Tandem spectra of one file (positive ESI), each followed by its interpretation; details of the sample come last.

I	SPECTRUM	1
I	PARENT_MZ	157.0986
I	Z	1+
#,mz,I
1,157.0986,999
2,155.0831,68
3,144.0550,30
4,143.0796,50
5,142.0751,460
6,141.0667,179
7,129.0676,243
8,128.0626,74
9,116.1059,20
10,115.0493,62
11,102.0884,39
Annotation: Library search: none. No confident formula. Precursor loses C2H4 to 129.0676. Elutes at 427 s. Energy setting: 10.1.

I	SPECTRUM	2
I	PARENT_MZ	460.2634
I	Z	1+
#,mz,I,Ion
1,136.0822,51,
2,135.0789,200,C9H11O+
3,129.0521,43,
4,120.0870,158,
5,119.0836,999,C9H11+
6,107.0829,152,
Annotation: Ion formula probably C26H38NO6+. This scan alone may not settle the call. Elutes at 419 s. Energy setting: 34.

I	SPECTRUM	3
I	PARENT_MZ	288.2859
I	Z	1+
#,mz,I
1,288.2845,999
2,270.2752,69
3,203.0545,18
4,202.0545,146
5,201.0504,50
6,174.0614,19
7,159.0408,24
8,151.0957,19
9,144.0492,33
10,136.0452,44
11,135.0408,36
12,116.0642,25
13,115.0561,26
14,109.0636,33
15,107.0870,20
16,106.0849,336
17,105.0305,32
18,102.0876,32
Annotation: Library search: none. No confident formula. Precursor loses H2O to 270.2752. Elutes at 416 s. Energy setting: 20.6.

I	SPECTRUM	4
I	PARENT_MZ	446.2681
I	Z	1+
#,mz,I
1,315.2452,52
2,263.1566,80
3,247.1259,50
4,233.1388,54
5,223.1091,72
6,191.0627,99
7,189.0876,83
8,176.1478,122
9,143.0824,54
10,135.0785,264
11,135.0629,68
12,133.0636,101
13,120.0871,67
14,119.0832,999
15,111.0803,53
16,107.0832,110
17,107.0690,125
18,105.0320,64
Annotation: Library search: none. No confident formula. Fragments with one fitting formula: 111.0803 C7H11O+, 107.0690 C4H11O3+. Elutes at 424 s. Energy setting: 33.

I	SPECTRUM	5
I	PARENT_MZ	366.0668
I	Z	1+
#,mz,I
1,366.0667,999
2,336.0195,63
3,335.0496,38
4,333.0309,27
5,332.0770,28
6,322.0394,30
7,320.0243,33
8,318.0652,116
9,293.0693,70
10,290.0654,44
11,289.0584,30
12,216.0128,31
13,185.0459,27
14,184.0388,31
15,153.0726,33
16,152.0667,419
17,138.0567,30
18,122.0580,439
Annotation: Ion formula probably C16H14F2N3O3S+. This scan alone may not settle the call. Elutes at 419 s. Energy setting: 27.

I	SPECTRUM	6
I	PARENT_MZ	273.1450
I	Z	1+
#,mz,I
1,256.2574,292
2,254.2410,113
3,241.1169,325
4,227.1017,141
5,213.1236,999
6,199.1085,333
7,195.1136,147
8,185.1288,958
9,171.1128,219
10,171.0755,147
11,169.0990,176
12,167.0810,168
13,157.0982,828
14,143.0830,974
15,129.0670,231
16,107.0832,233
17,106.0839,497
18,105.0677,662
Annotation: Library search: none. No confident formula. Precursor loses C2H4O2 to 213.1236. Fragments with one fitting formula: 169.0990 C13H13+. Elutes at 414 s. Energy setting: 19.

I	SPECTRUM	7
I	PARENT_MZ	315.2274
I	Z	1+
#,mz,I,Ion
1,315.2290,134,C21H31O2+ precursor
2,297.2164,56,
3,123.0789,82,C8H11O+
4,110.0662,44,
5,109.0955,63,
6,109.0633,999,C7H9O+
Annotation: Ion formula probably C21H31O2+. This ion alone may not settle the call. Elutes at 426 s. Energy setting: 23.

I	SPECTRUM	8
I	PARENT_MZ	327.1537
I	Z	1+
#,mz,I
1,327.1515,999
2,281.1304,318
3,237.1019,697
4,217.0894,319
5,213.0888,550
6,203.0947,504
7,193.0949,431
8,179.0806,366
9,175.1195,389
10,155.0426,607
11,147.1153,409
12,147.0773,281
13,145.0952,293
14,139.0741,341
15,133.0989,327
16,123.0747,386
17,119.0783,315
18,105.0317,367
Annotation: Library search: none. No confident formula. Fragments with one fitting formula: 147.1153 C11H15+, 145.0952 C6H13N2O2+. Elutes at 424 s. Energy setting: 24.

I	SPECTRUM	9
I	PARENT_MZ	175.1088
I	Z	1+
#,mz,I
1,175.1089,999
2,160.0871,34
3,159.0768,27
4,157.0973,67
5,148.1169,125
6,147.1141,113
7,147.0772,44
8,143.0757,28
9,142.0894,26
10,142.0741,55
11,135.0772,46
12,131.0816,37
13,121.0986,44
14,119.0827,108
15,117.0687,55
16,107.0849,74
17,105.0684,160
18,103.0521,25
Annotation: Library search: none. No confident formula. Precursor loses H2O to 157.0973, CO to 147.1141, C2H4 to 147.0772. Fragments with one fitting formula: 117.0687 C9H9+, 107.0849 C8H11+, 105.0684 C8H9+. Elutes at 411 s. Energy setting: 12.

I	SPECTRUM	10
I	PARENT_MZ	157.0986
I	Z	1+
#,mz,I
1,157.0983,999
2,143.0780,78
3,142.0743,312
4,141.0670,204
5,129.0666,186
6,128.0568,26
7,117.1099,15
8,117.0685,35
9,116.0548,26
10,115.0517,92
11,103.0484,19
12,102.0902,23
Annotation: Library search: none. No confident formula. Precursor loses C2H4 to 129.0666, C3H6 to 115.0517. Fragments with one fitting formula: 117.0685 C9H9+. Elutes at 417 s. Energy setting: 10.1.

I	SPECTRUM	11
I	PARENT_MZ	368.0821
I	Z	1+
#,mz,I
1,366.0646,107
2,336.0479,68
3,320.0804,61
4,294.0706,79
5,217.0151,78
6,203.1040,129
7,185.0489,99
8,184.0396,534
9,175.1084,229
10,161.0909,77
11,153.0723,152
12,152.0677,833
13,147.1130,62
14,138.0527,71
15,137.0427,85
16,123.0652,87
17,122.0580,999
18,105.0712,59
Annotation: Ion formula C16H16F2N3O3S+; adduct and structure open. Elutes at 419 s. Energy setting: 27.

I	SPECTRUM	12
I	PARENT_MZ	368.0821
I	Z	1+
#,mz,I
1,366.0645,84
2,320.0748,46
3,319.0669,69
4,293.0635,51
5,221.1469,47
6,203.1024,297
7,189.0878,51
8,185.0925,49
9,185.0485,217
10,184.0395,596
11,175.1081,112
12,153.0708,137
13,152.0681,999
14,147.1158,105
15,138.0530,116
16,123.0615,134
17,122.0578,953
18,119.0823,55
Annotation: Ion formula C16H16F2N3O3S+; adduct and structure open. Elutes at 409 s. Energy setting: 27.

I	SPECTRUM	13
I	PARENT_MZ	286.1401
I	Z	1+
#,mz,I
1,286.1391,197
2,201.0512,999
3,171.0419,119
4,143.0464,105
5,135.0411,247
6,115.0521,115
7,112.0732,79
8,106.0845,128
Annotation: Ion formula probably C17H20NO3+. This scan alone may not settle the call. Some main peaks are unassigned, so the spectrum may be mixed. Elutes at 427 s. Energy setting: 20.

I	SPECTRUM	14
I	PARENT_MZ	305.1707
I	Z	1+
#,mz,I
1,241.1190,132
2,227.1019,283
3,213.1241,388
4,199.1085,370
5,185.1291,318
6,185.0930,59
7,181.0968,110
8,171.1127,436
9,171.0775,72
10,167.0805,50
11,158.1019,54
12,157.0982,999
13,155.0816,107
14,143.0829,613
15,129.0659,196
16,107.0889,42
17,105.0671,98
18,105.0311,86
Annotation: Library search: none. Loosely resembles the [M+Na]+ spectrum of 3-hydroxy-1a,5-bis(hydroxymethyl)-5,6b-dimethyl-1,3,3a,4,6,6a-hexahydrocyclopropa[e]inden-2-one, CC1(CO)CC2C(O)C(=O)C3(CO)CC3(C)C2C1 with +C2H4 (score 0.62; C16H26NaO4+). No confident formula. Elutes at 426 s. Energy setting: 22.

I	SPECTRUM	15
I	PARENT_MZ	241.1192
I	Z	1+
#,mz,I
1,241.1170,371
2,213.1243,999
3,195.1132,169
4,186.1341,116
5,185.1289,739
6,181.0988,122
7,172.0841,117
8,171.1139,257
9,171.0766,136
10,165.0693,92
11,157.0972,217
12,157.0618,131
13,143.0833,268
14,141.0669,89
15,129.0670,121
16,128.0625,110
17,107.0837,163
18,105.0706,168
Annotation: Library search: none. No confident formula. Precursor loses CO to 213.1243, CH2O2 to 195.1132, C2H4O2 to 181.0988. Elutes at 424 s. Energy setting: 17.

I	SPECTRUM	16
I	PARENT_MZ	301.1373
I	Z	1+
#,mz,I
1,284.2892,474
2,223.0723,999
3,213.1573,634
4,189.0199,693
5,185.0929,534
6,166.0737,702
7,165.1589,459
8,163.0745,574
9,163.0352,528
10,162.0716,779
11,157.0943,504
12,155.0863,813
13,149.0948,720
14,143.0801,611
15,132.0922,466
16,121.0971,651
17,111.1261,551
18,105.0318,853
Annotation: Ion formula probably C16H22NaO4+. This scan alone may not settle the call. Elutes at 427 s. Energy setting: 22.

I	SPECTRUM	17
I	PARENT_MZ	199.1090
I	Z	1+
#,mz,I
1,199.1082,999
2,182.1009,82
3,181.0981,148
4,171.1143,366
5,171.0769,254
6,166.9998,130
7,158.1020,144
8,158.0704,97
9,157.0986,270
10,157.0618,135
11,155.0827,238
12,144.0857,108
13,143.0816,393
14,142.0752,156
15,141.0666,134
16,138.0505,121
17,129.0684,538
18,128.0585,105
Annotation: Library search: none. No confident formula. Precursor loses H2O to 181.0981, CO to 171.1143, C2H4 to 171.0769, C2H2O to 157.0986. Fragments with one fitting formula: 129.0684 C10H9+. Elutes at 417 s. Energy setting: 13.

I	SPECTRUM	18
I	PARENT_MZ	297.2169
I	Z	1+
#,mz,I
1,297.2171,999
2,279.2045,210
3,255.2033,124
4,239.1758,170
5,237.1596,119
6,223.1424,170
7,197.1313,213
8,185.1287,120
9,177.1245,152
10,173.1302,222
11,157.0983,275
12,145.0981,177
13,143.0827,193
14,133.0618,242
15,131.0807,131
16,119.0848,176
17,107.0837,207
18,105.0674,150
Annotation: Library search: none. No confident formula. Fragments with one fitting formula: 173.1302 C13H17+, 119.0848 C9H11+, 107.0837 C8H11+. Elutes at 432 s. Energy setting: 21.

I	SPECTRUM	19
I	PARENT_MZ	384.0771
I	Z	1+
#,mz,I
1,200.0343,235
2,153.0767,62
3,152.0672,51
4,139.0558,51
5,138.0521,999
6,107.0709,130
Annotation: [M+H]+ of C16H15F2N3O4S; best candidate, uncertain: Pantoprazole, COc1ccnc(CS(=O)c2nc3cc(OC(F)F)ccc3[nH]2)c1OC. Elutes at 417 s. Energy setting: 28.

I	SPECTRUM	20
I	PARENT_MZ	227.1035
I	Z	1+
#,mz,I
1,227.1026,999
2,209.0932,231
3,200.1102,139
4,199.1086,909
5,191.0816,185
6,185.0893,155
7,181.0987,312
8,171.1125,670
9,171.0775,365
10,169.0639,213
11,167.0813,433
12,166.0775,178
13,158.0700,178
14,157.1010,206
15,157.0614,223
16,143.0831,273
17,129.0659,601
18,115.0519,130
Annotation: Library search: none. No confident formula. Precursor loses H2O to 209.0932, CO to 199.1086, 2 H2O to 191.0816, CH2O2 to 181.0987. Elutes at 414 s. Energy setting: 15.7.

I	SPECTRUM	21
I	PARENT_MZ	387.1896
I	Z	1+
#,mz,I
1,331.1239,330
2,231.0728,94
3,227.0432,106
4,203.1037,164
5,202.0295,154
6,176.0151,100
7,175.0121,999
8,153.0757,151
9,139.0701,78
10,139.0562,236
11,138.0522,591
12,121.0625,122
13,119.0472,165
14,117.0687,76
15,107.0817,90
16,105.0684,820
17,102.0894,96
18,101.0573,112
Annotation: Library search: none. No confident formula. Fragments with one fitting formula: 117.0687 C9H9+, 105.0684 C8H9+. Elutes at 412 s. Energy setting: 29.

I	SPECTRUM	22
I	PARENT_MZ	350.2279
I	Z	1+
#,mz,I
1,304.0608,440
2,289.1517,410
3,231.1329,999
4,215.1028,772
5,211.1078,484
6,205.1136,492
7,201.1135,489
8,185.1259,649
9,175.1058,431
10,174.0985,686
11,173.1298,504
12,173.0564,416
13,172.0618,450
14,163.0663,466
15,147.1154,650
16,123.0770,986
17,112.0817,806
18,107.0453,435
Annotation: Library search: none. No confident formula. Fragments with one fitting formula: 147.1154 C11H15+. Elutes at 427 s. Energy setting: 26.

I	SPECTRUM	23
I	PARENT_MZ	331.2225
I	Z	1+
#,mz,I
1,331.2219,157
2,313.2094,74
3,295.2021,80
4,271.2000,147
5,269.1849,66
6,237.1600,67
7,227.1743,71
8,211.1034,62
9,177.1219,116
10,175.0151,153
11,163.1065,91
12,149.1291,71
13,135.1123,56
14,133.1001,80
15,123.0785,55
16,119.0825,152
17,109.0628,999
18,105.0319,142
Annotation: Ion formula C21H31O3+; adduct and structure open. This scan alone may not settle the call. Some main peaks are unassigned, so the spectrum may be mixed. Elutes at 409 s. Energy setting: 24.

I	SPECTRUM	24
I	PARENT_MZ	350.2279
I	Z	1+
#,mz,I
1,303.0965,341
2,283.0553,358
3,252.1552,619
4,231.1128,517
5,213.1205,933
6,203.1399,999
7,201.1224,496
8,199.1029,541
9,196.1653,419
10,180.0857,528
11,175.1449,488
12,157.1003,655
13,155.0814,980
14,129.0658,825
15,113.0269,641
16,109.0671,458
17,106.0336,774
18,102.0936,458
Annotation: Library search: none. No confident formula. Elutes at 416 s. Energy setting: 26.

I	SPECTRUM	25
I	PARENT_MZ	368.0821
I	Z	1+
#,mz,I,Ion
1,366.0618,71,
2,337.0226,83,
3,335.0986,54,
4,320.0807,134,C15H12F2N3O3+ loss of CH4S
5,319.0644,43,
6,304.0818,107,
7,203.1012,58,
8,189.1231,46,
9,185.0472,63,
10,184.0397,455,C8H7FNO3+
11,153.0714,139,
12,152.0683,999,
13,138.0539,87,C7H8NO2+
14,137.0450,66,
15,123.0614,92,
16,122.0591,842,C7H8NO+
Annotation: Ion formula C16H16F2N3O3S+; adduct and structure open. Likely class: Benzimidazoles. Elutes at 429 s. Energy setting: 27.

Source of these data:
Source: Homo sapiens
MS platform: Agilent 6550 QTOF
Material: follicular fluid
Clinical group: unexplained infertility
Method: RPLC positive mode
Sample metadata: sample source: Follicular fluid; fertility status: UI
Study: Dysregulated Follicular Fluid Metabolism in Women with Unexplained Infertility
